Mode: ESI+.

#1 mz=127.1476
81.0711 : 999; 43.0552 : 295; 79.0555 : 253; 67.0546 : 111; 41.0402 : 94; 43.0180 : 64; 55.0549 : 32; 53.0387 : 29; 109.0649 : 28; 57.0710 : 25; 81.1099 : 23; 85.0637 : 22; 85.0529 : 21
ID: Ion formula C9H19+; adduct and structure open. Some main peaks are unassigned, so the spectrum may be mixed. RT = 6504 s

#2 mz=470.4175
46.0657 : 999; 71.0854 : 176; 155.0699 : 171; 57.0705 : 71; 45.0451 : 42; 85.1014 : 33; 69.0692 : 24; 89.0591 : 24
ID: Tentative formulas, best first: C28H56NO4+ (score 0.55, explains 90%). Assuming C28H56NO4+: assigned ions: 155.0699 C8H11O3+, 71.0854 C5H11+, 57.0705 C4H9+, 46.0657 C2H8N+. RT = 6507 s

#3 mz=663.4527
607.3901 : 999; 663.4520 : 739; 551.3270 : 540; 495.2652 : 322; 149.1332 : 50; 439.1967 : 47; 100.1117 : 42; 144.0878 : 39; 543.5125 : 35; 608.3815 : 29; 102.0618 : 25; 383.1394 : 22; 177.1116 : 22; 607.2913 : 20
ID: Likely Tris(2,4-di-tert-butylphenyl)phosphate, CC(C)(C)c1ccc(OP(=O)(Oc2ccc(C(C)(C)C)cc2C(C)(C)C)Oc2ccc(C(C)(C)C)cc2C(C)(C)C)c(C(C)(C)C)c1 (C42H63O4P, [M+H]+). Class: Organic phosphoric acids and derivatives. RT = 6511 s.
Fragment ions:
149.1332 C11H17+
495.2652 C30H40O4P+
551.3270 C34H48O4P+
607.3901 C38H56O4P+
663.4520 C42H64O4P+ precursor
Possible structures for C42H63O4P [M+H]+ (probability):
Tris(2,4-di-tert-butylphenyl)phosphate, CC(C)(C)c1ccc(OP(=O)(Oc2ccc(C(C)(C)C)cc2C(C)(C)C)Oc2ccc(C(C)(C)C)cc2C(C)(C)C)c(C(C)(C)C)c1, p=0.76
not listed, p=0.24

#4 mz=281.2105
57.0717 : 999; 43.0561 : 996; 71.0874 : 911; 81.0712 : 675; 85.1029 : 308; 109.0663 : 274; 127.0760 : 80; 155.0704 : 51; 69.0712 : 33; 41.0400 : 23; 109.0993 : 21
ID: Ion formula C17H29O3+; adduct and structure open. Another ion of the same compound would help confirm this. Some main peaks are unassigned, so the spectrum may be mixed. RT = 6519 s

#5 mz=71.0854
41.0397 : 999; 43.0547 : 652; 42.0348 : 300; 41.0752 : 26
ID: Ion formula C5H11+; adduct and structure open. RT = 6521 s.
Fragment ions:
41.0397 C3H5+
43.0547 C3H7+

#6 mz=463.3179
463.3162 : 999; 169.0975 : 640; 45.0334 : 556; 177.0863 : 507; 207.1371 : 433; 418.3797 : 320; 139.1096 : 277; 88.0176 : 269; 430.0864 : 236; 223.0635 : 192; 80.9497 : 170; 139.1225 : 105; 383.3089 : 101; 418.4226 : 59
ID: Ion formula C26H48KO4+; adduct and structure open. Another ion of the same compound would help confirm this. RT = 6524 s

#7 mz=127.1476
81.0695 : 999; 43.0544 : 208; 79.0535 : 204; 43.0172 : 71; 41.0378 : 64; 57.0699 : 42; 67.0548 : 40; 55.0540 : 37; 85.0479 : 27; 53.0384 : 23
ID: Ion formula C9H19+; adduct and structure open. Some main peaks are unassigned, so the spectrum may be mixed. RT = 6537 s

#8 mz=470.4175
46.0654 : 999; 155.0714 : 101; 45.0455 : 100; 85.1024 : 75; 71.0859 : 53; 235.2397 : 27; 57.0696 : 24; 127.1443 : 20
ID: Tentative formulas, best first: C28H56NO4+ (score 0.56, explains 74%). Assuming C28H56NO4+: assigned ions: 155.0714 C8H11O3+, 85.1024 C6H13+, 71.0859 C5H11+, 46.0654 C2H8N+. RT = 6540 s

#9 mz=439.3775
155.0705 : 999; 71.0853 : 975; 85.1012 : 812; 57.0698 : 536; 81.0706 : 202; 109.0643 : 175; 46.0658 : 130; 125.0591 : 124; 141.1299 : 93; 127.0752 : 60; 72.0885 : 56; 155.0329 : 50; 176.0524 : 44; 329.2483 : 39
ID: Tentatively CC(C)CCCCCCCCOC(=O)C1CCCCC1C(=O)OCCCCCC(C)C or a related isomer (C27H50O4, [M+H]+). Class: Fatty Acyls. RT = 6540 s.
Fragment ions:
57.0698 C4H9+
71.0853 C5H11+
81.0706 C6H9+
85.1012 C6H13+
109.0643 C7H9O+
125.0591 C7H9O2+
127.0752 C7H11O2+
155.0705 C8H11O3+
Possible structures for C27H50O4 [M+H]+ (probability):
CC(C)CCCCCCCOC(=O)C1CCCCC1C(=O)OCCCCCCC(C)C (in silico), p=0.10
CC(C)CCCCCCCCOC(=O)C1CCCCC1C(=O)OCCCCCC(C)C, p=0.08
CC(C)CCCCCCCCCOC(=O)C1CCCCC1C(=O)OCCCCC(C)C, p=0.07
CC(C)CCCCCCCCCCOC(=O)C1CCCCC1C(=O)OCCCC(C)C, p=0.05
CCCCCCCOC(=O)C1CCCCC1C(=O)OCCCCCCCCCC(C)C, p=0.03
not listed, p=0.67

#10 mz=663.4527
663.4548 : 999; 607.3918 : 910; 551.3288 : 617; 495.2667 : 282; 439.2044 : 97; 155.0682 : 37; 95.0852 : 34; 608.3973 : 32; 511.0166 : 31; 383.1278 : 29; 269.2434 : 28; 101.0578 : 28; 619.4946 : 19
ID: Likely Tris(2,4-di-tert-butylphenyl)phosphate, CC(C)(C)c1ccc(OP(=O)(Oc2ccc(C(C)(C)C)cc2C(C)(C)C)Oc2ccc(C(C)(C)C)cc2C(C)(C)C)c(C(C)(C)C)c1 (C42H63O4P, [M+H]+). Class: Organic phosphoric acids and derivatives. RT = 6544 s.
Fragment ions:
439.2044 C26H32O4P+
495.2667 C30H40O4P+
551.3288 C34H48O4P+
607.3918 C38H56O4P+
663.4548 C42H64O4P+ precursor
Possible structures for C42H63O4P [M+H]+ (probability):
Tris(2,4-di-tert-butylphenyl)phosphate, CC(C)(C)c1ccc(OP(=O)(Oc2ccc(C(C)(C)C)cc2C(C)(C)C)Oc2ccc(C(C)(C)C)cc2C(C)(C)C)c(C(C)(C)C)c1, p=0.76
not listed, p=0.24

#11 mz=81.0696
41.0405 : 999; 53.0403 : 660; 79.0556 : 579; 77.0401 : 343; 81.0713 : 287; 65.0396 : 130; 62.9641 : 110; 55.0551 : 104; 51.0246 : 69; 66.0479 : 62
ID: Ion formula C6H9+; adduct and structure open. Possibly formed in the source. Some main peaks are unassigned, so the spectrum may be mixed. RT = 6555 s

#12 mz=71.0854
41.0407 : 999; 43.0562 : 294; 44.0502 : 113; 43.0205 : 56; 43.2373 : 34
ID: Best ion formula, uncertain: C5H11+. Possibly formed in the source. Some main peaks are unassigned, so the spectrum may be mixed. RT = 6555 s

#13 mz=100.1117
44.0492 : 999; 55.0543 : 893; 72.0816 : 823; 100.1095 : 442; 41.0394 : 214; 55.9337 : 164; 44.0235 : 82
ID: C6H14N+; most likely C6H13N as [M+H]+. No structure assigned. RT = 6557 s.
Fragment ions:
41.0394 C3H5+
44.0492 C2H6N+
55.0543 C4H7+
72.0816 C4H10N+

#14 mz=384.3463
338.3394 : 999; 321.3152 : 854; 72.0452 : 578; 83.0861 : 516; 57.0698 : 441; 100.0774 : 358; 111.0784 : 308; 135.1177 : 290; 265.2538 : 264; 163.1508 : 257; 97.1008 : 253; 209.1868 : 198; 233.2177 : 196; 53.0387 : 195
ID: C23H46NO3+; most likely C23H45NO3 as [M+H]+. No structure assigned. RT = 6569 s

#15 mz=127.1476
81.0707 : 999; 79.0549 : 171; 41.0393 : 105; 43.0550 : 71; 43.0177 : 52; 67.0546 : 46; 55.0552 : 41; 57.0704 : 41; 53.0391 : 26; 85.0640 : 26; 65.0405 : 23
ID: Ion formula C9H19+; adduct and structure open. Some main peaks are unassigned, so the spectrum may be mixed. RT = 6572 s

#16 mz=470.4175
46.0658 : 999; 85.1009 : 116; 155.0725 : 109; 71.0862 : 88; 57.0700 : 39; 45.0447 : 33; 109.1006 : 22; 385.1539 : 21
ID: Tentative formulas, best first: C28H56NO4+ (score 0.56, explains 79%). Assuming C28H56NO4+: main product ions: 85.1009 C6H13+, 71.0862 C5H11+, 46.0658 C2H8N+. RT = 6574 s

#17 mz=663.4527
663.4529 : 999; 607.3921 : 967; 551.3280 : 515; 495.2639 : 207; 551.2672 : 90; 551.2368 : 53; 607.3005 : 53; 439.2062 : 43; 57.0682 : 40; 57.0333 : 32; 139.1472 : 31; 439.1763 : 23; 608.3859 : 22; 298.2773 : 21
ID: Likely Tris(2,4-di-tert-butylphenyl)phosphate, CC(C)(C)c1ccc(OP(=O)(Oc2ccc(C(C)(C)C)cc2C(C)(C)C)Oc2ccc(C(C)(C)C)cc2C(C)(C)C)c(C(C)(C)C)c1 (C42H63O4P, [M+H]+). Class: Organic phosphoric acids and derivatives. RT = 6578 s.
Fragment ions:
439.2062 C26H32O4P+
495.2639 C30H40O4P+
551.3280 C34H48O4P+
607.3921 C38H56O4P+
663.4529 C42H64O4P+ precursor
Possible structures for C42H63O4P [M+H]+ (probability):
Tris(2,4-di-tert-butylphenyl)phosphate, CC(C)(C)c1ccc(OP(=O)(Oc2ccc(C(C)(C)C)cc2C(C)(C)C)Oc2ccc(C(C)(C)C)cc2C(C)(C)C)c(C(C)(C)C)c1, p=0.75
not listed, p=0.25

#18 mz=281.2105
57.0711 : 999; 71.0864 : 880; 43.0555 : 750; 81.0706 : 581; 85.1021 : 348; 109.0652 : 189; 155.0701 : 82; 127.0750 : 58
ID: Ion formula C17H29O3+; adduct and structure open. RT = 6585 s.
Fragment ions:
71.0864 C5H11+
81.0706 C6H9+
85.1021 C6H13+
109.0652 C7H9O+
127.0750 C7H11O2+
155.0701 C8H11O3+

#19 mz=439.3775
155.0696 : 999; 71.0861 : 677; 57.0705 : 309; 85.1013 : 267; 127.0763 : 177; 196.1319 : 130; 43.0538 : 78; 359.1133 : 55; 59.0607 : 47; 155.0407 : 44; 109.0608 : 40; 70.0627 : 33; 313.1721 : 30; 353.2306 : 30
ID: Tentatively CC(C)CCCCCCCCOC(=O)C1CCCCC1C(=O)OCCCCCC(C)C or a related isomer (C27H50O4, [M+H]+). Class: Fatty Acyls. RT = 6590 s.
Fragment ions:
43.0538 C3H7+
57.0705 C4H9+
71.0861 C5H11+
85.1013 C6H13+
127.0763 C7H11O2+
155.0696 C8H11O3+
Possible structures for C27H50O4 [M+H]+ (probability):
CC(C)CCCCCCCOC(=O)C1CCCCC1C(=O)OCCCCCCC(C)C (in silico), p=0.10
CC(C)CCCCCCCCOC(=O)C1CCCCC1C(=O)OCCCCCC(C)C, p=0.08
CC(C)CCCCCCCCCOC(=O)C1CCCCC1C(=O)OCCCCC(C)C, p=0.07
CC(C)CCCCCCCCCCOC(=O)C1CCCCC1C(=O)OCCCC(C)C, p=0.05
CCCCCCCOC(=O)C1CCCCC1C(=O)OCCCCCCCCCC(C)C, p=0.03
not listed, p=0.67

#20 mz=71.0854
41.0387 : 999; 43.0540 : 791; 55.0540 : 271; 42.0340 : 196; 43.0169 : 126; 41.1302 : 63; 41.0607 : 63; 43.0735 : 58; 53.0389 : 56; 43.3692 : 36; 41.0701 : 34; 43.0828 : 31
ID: Ion formula C5H11+; adduct and structure open. This scan alone may not settle the call. RT = 6593 s.
Fragment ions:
41.0387 C3H5+
43.0540 C3H7+
55.0540 C4H7+

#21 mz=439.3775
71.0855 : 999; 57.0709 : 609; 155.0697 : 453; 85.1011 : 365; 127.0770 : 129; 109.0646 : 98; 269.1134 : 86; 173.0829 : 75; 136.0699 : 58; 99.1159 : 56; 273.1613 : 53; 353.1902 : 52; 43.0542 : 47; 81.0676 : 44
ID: Tentatively CC(C)CCCCCCCCOC(=O)C1CCCCC1C(=O)OCCCCCC(C)C or a related isomer (C27H50O4, [M+H]+). Class: Fatty Acyls. RT = 6629 s.
Fragment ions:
43.0542 C3H7+
57.0709 C4H9+
71.0855 C5H11+
85.1011 C6H13+
99.1159 C7H15+
109.0646 C7H9O+
155.0697 C8H11O3+
Possible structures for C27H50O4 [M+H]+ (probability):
CC(C)CCCCCCCOC(=O)C1CCCCC1C(=O)OCCCCCCC(C)C (in silico), p=0.10
CC(C)CCCCCCCCOC(=O)C1CCCCC1C(=O)OCCCCCC(C)C, p=0.08
CC(C)CCCCCCCCCOC(=O)C1CCCCC1C(=O)OCCCCC(C)C, p=0.07
CC(C)CCCCCCCCCCOC(=O)C1CCCCC1C(=O)OCCCC(C)C, p=0.05
CCCCCCCOC(=O)C1CCCCC1C(=O)OCCCCCCCCCC(C)C, p=0.03
not listed, p=0.67

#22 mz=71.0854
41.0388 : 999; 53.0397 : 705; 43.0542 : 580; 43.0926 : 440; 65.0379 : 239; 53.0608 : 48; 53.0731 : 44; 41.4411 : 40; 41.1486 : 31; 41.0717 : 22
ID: Ion formula C5H11+; adduct and structure open. Possibly formed in the source. RT = 6631 s.
Fragment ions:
41.0388 C3H5+
43.0542 C3H7+

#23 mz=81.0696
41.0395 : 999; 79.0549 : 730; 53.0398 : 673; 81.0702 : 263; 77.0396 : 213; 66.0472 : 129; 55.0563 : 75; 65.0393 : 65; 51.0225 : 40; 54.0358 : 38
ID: Best ion formula, uncertain: C6H9+. RT = 6637 s

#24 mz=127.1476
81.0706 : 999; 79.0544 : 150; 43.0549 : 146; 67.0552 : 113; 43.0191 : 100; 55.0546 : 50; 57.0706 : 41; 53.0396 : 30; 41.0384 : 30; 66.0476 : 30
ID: Ion formula C9H19+; adduct and structure open. Some main peaks are unassigned, so the spectrum may be mixed. RT = 6638 s

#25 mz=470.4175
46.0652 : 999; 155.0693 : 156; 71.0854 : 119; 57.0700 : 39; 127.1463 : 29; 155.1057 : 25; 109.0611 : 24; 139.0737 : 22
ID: Tentative formulas, best first: C28H56NO4+ (score 0.57, explains 73%). Assuming C28H56NO4+: fragment formulas: 155.0693 C8H11O3+, 71.0854 C5H11+, 46.0652 C2H8N+. RT = 6641 s

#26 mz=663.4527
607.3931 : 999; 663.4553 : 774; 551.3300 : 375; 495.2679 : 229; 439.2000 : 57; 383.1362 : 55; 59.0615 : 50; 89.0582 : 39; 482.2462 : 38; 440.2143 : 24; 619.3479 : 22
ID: Likely Tris(2,4-di-tert-butylphenyl)phosphate, CC(C)(C)c1ccc(OP(=O)(Oc2ccc(C(C)(C)C)cc2C(C)(C)C)Oc2ccc(C(C)(C)C)cc2C(C)(C)C)c(C(C)(C)C)c1 (C42H63O4P, [M+H]+). Class: Organic phosphoric acids and derivatives. RT = 6647 s.
Fragment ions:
495.2679 C30H40O4P+
551.3300 C34H48O4P+
607.3931 C38H56O4P+
663.4553 C42H64O4P+ precursor
Possible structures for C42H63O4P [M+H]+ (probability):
Tris(2,4-di-tert-butylphenyl)phosphate, CC(C)(C)c1ccc(OP(=O)(Oc2ccc(C(C)(C)C)cc2C(C)(C)C)Oc2ccc(C(C)(C)C)cc2C(C)(C)C)c(C(C)(C)C)c1, p=0.75
not listed, p=0.25

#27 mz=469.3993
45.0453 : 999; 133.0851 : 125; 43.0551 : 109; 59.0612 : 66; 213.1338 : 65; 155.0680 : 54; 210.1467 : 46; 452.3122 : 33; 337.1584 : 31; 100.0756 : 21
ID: Tentative formulas, best first: C27H53N2O4+ (score 0.80, explains 68%). Top candidate: [M+H]+ of C27H52N2O4. Assuming C27H53N2O4+: main product ions: 59.0612 C2H7N2+, 43.0551 C3H7+. RT = 6658 s

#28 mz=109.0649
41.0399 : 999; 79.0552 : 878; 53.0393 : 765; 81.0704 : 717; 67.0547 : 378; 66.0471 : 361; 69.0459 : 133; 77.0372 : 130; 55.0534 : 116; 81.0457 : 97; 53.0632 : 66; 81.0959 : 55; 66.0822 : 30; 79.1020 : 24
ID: C7H9O+; most likely C7H8O as [M+H]+. No structure assigned. RT = 6664 s.
Fragment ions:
53.0393 C4H5+
55.0534 C4H7+
67.0547 C5H7+
79.0552 C6H7+
81.0704 C6H9+

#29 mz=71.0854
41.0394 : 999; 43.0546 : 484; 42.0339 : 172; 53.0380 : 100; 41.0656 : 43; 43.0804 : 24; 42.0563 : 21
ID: Ion formula C5H11+; adduct and structure open. RT = 6666 s.
Fragment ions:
41.0394 C3H5+
43.0546 C3H7+

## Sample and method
Organism or sample type: Homo sapiens
Acquired on: 6545 Q-TOF LC/MS
Sample: a blank or control run
Study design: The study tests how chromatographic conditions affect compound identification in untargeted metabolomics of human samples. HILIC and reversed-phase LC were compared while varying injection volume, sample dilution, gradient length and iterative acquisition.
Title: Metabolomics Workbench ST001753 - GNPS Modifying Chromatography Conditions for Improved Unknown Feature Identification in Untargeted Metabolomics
